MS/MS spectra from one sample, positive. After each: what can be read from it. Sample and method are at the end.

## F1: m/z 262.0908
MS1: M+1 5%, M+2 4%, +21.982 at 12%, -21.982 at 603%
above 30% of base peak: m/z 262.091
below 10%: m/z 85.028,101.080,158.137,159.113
Composition C8H18N2NaO4S+; not identified further. The selected precursor is its M+1 isotope peak. It comes off at 9.6 min. CE 50.

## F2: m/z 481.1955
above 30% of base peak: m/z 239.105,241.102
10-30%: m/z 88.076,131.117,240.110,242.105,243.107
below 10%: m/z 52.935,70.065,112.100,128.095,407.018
Possibly a dimer of the ion at 241.102. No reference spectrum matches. Formula: undetermined. Low-mass fragments fit 131.117 C6H15N2O+, 88.076 C4H10NO+, 70.065 C4H8N+. The spectrum may be mixed. It comes off at 9.7 min. CE 50.

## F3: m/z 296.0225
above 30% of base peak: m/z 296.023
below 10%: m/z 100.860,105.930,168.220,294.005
Tentative composition C18H8ClNNa+. A better scan would help confirm this. It comes off at 9.7 min. CE 50.

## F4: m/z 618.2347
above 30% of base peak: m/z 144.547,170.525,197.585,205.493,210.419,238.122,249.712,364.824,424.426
Reads as multiply charged ion. Another ion of the same compound would help confirm this. Estimated probability 0.90. It comes off at 9.7 min. CE 50.

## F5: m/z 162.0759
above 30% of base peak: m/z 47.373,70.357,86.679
Composition C6H12NO4+; not identified further. A better scan would help confirm this. Much of the strong signal is not assigned to this ion. It comes off at 9.7 min. CE 50.

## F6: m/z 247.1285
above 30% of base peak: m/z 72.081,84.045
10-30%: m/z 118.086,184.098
[M+H]+ of C10H18N2O5, probably gamma-glutamylvaline, CC(C)C(NC(=O)CCC(N)C(=O)O)C(=O)O. Estimated probability 0.70. It comes off at 9.8 min. CE 50.
Candidates for C10H18N2O5 [M+H]+, with the chance of each: gamma-glutamylvaline, CC(C)C(NC(=O)CCC(N)C(=O)O)C(=O)O, p=0.70; 2-amino-5-[[(1S)-1-carboxybutyl]amino]-5-oxopentanoic acid, CCCC(NC(=O)CCC(N)C(=O)O)C(=O)O, p=0.04; not listed, p=0.26
Peak assignments: m/z 72.081 C4H10N+ valine immonium; m/z 84.045 C4H6NO+ (loss of C6H13NO4); m/z 118.086 C5H12NO2+ from *NC(C(=O)O)C(C)C

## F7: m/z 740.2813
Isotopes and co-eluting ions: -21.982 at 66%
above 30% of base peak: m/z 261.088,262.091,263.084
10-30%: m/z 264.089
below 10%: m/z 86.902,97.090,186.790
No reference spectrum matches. Formula: undetermined. It comes off at 9.8 min. CE 50.

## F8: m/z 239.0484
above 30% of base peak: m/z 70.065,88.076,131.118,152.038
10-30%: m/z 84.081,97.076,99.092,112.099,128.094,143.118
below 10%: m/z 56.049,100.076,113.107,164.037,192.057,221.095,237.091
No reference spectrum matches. Formula: undetermined. Low-mass fragments fit 97.076 C5H9N2+, 70.065 C4H8N+. Often a marker: 70.065 (proline immonium); isomers are possible. The spectrum may be mixed. It comes off at 9.8 min. CE 50.

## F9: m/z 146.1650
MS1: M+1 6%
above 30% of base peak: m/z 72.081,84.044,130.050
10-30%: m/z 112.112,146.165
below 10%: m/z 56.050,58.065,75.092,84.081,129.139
spermidine, NCCCCNCCCN; C7H19N3, [M+H]+. No standard was run. Much of the strong signal is not assigned to this ion. It comes off at 10.0 min. CE 50.

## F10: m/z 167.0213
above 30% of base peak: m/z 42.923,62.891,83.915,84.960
Reads as inorganic or metal-containing ion. Estimated probability 0.65. The spectrum may be mixed. It comes off at 10.0 min. CE 50.

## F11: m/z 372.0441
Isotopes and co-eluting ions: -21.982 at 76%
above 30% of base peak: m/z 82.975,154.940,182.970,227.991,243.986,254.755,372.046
Reads as inorganic or metal-containing ion. Estimated probability 0.80. It comes off at 10.0 min. CE 50.

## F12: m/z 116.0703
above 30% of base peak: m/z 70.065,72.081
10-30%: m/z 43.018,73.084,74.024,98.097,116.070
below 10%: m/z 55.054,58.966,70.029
[M+H]+ of C5H9NO2, probably Proline, O=C(O)C1CCCN1. Estimated probability 0.89. The spectrum may be mixed. It comes off at 10.2 min. CE 50.
Candidates for C5H9NO2 [M+H]+, with the chance of each: Proline, O=C(O)C1CCCN1, p=0.89; not listed, p=0.11
Peak assignments: m/z 43.018 C2H3O+ (loss of C3H7NO); m/z 55.054 C4H7+ (loss of CH3NO2); m/z 70.029 C3H4NO+ (loss of C2H6O); m/z 70.065 C4H8N+ pyrrolinium (proline/pyrrolidine immonium); m/z 72.081 C4H10N+ (loss of CO2); m/z 74.024 C2H4NO2+ (loss of C3H6); m/z 116.070 precursor

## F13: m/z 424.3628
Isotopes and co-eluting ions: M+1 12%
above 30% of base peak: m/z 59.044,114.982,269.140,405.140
Tentative composition C22H50NO6+. A better scan would help confirm this. Much of the strong signal is not assigned to this ion. It comes off at 10.4 min. CE 50.

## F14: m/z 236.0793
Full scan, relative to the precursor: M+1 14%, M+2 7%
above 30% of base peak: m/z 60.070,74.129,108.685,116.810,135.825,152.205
Composition C9H15KN3O2+; not identified further. Another ion of the same compound would help confirm this. Much of the strong signal is not assigned to this ion. It comes off at 10.5 min. CE 50.

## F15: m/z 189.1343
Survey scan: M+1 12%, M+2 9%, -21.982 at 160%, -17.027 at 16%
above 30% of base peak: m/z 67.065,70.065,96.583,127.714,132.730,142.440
Composition C7H17N4O2+; not identified further. A better scan would help confirm this. Much of the strong signal is not assigned to this ion. It comes off at 10.5 min. CE 50.

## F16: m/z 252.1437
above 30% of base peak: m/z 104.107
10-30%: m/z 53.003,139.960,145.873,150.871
Tentative composition C10H22NO6+. Estimated probability 0.51. It comes off at 11.0 min. CE 50.
Peak assignments: m/z 53.003 C3HO+ (loss of C7H21NO5); m/z 104.107 C5H14NO+ (loss of C5H8O5)

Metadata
Instrument: Thermo Orbitrap Exploris 240
Run type: pooled QC
Run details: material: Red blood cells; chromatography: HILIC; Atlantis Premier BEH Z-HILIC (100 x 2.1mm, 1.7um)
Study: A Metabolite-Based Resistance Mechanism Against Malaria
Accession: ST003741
